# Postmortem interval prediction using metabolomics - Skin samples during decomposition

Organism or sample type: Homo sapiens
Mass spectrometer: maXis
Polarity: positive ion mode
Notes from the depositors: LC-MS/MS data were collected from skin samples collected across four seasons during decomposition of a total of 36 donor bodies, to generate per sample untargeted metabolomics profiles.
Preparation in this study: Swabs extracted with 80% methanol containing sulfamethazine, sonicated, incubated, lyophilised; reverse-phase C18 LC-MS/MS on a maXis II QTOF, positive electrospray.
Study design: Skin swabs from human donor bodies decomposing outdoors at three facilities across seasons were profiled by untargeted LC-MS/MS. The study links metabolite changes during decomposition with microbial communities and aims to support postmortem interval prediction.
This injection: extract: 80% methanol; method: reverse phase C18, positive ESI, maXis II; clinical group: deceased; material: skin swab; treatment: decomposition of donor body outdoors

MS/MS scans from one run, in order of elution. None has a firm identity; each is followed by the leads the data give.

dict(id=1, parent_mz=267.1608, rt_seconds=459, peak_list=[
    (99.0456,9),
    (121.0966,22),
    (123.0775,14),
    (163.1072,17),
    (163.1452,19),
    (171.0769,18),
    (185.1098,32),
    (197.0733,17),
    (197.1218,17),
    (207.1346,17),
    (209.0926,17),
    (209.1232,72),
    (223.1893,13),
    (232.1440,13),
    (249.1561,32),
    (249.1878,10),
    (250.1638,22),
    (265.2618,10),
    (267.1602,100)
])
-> Tentative composition C15H23O4+. This scan alone may not settle the call. Some main peaks are unassigned, so the spectrum may be mixed.

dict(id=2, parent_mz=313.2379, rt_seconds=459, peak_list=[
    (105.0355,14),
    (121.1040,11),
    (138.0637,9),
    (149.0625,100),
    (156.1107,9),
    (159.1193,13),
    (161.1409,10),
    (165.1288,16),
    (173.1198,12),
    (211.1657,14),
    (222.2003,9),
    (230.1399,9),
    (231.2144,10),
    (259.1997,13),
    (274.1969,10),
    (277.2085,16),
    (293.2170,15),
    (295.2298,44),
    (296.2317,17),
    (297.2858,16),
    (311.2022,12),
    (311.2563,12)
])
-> Tentative composition C18H33O4+. This scan alone may not settle the call. Some main peaks are unassigned, so the spectrum may be mixed.

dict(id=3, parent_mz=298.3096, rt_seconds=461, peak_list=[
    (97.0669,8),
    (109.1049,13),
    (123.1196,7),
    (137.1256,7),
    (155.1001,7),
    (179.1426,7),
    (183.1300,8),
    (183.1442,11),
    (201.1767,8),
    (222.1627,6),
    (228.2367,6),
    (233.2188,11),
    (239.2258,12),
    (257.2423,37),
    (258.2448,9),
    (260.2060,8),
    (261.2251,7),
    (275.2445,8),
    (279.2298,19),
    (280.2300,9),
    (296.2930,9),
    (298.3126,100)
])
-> Tentative composition C19H40NO+.

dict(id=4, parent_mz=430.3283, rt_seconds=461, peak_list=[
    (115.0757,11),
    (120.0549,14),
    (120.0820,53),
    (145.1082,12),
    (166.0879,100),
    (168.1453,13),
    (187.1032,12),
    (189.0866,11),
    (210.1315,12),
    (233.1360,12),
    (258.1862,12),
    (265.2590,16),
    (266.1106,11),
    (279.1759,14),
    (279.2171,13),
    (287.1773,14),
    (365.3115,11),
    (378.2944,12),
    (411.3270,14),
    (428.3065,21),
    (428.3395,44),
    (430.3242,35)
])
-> Composition C27H44NO3+; not identified further. This scan alone may not settle the call.

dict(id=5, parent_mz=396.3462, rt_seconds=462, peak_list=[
    (86.0984,10),
    (132.1030,60,"C6H14NO2+"),
    (133.1074,3),
    (224.2338,2),
    (296.2597,2),
    (350.3436,7,"C23H44NO+"),
    (351.3492,3),
    (378.3389,4,"C24H44NO2+"),
    (396.3462,100,"precursor")
])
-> Likely formula C24H45NO3 ([M+H]+, ion C24H46NO3+). Confidence 0.95.

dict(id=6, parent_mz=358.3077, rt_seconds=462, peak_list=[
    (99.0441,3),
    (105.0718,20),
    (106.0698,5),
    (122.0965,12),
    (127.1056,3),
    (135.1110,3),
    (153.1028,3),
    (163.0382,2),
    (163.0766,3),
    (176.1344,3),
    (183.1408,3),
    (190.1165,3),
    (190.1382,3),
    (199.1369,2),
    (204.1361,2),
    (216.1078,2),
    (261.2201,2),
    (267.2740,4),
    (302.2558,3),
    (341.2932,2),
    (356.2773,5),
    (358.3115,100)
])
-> Tentative composition C24H40NO+.

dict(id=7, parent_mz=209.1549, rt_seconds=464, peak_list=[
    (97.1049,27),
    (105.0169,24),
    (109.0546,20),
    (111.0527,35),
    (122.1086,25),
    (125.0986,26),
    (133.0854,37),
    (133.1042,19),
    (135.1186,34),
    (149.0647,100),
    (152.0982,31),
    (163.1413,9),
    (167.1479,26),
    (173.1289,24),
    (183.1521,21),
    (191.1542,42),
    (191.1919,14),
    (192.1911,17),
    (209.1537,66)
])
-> Low-mass fragments fit 135.1186 C10H15+. Formula: undetermined. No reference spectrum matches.

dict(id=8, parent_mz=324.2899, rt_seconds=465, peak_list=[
    (95.0851,7,"C7H11+"),
    (97.1025,8,"C7H13+"),
    (109.1036,10),
    (115.0807,8),
    (143.1089,9),
    (153.1305,7),
    (163.1456,8),
    (167.1423,14,"C11H19O+"),
    (171.1388,8,"C10H19O2+"),
    (177.1653,7,"C13H21+"),
    (181.1585,13,"C12H21O+"),
    (185.1535,7,"C11H21O2+"),
    (191.1759,8),
    (195.1780,11),
    (199.1679,15,"C12H23O2+"),
    (213.1867,7,"C13H25O2+"),
    (247.2430,46,"C18H31+"),
    (248.2388,7,"C17H30N+"),
    (265.2536,100,"C18H33O+"),
    (266.2560,20),
    (283.2635,71,"C18H35O2+"),
    (284.2707,19)
])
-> Tentative composition C20H38NO2+. Confidence 0.64.

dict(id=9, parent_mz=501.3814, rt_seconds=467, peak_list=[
    (125.0990,9),
    (171.1041,9),
    (183.1408,8),
    (189.1165,16),
    (198.1579,10),
    (201.1575,9),
    (227.1258,91,"C12H19O4+"),
    (228.1277,10),
    (245.1409,100,"C12H21O5+"),
    (246.1414,14),
    (313.2740,61,"C19H37O3+"),
    (314.2769,20),
    (315.2756,8),
    (339.2803,10),
    (481.3354,30),
    (482.3484,9),
    (483.2824,8),
    (483.3666,68,"C28H51O6+"),
    (484.3618,23),
    (485.3626,10),
    (498.4034,9),
    (499.3880,14)
])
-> Tentative composition C28H53O7+.

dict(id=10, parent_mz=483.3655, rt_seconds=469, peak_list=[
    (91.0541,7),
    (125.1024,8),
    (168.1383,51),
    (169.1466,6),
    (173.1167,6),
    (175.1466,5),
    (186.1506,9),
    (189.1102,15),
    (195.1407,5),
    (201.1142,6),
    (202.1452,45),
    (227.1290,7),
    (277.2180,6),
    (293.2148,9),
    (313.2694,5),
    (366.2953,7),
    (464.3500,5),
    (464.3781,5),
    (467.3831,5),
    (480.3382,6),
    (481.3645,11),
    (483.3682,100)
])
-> Tentative composition C28H51O6+. This ion alone may not settle the call.

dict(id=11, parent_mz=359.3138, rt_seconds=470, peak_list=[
    (95.0770,8),
    (97.1041,10),
    (123.1192,10),
    (125.1412,12),
    (137.1391,7),
    (153.1298,7),
    (163.0722,16),
    (187.0655,7),
    (222.2075,8),
    (241.1648,9),
    (250.2566,7),
    (265.7283,7),
    (267.1979,11),
    (267.2678,96,"C18H35O+"),
    (268.2750,29),
    (286.1500,12),
    (286.2730,9),
    (313.3119,8,"C20H41O2+"),
    (341.2697,32),
    (341.3014,100,"C21H41O3+"),
    (342.2949,21),
    (342.3281,11)
])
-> Likely formula C21H42O4 ([M+H]+, ion C21H43O4+). Confidence 0.80.

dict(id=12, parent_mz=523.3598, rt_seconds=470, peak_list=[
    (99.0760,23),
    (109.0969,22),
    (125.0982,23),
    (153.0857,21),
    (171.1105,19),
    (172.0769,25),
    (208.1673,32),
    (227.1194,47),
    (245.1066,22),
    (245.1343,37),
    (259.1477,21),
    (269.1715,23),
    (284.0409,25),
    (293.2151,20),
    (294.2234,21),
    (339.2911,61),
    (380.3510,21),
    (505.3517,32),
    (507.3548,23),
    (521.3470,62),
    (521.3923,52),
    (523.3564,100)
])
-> Composition C28H52NaO7+; not identified further. This ion alone may not settle the call. Some main peaks are unassigned, so the spectrum may be mixed.

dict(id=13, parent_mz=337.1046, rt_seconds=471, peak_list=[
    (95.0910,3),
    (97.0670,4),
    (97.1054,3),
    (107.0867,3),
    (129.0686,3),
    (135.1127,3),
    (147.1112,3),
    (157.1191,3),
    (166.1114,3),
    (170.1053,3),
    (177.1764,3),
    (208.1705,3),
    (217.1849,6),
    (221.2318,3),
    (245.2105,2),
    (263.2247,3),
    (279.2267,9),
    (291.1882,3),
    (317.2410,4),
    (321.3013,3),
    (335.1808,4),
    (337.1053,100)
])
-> Tentative composition C18H18NaO5+. This ion alone may not settle the call.

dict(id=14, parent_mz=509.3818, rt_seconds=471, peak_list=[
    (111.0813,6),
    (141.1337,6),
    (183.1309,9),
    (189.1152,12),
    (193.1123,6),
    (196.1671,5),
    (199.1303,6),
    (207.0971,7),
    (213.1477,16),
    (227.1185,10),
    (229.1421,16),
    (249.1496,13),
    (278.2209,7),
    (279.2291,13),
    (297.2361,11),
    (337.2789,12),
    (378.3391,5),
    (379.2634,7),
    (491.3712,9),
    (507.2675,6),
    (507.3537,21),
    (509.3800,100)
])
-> Tentative composition C30H53O6+. This scan alone may not settle the call.

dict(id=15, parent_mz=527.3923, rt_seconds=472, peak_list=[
    (97.1061,4),
    (121.1013,5,"C9H13+"),
    (125.0954,8,"C8H13O+"),
    (168.0817,8),
    (171.1006,9,"C9H15O3+"),
    (189.0799,5),
    (189.1146,32),
    (227.1297,80,"C12H19O4+"),
    (228.1315,10),
    (229.1340,6),
    (243.1210,7,"C12H19O5+"),
    (245.1387,100,"C12H21O5+"),
    (246.1493,10),
    (251.0517,4),
    (339.2899,51,"C21H39O3+"),
    (340.2855,14),
    (445.3654,20,"C29H49O3+"),
    (507.3723,9),
    (508.4138,5),
    (509.3824,46,"C30H53O6+"),
    (510.3843,20),
    (511.3931,4)
])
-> Tentative composition C30H55O7+.
